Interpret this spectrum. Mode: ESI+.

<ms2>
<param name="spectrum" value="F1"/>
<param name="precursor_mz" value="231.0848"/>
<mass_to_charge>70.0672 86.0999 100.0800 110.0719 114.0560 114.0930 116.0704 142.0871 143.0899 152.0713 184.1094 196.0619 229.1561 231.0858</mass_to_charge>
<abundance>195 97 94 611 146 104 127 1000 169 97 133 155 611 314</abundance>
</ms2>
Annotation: Best ion formula, uncertain: C8H16NaO6+. May be an in-source fragment. Some main peaks are unassigned, so the spectrum may be mixed. tR 20 s.

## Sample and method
Source given for the study: food metagenome
Acquired on: maXis
Method: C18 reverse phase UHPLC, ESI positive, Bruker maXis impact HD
Setting: liquid
Extract: ethanol-water (9:1)
Material: Teriyaki_sauce
Food category: food_source_plant
Data set: GFOP - Food - Beverage - Data set 1
Tags: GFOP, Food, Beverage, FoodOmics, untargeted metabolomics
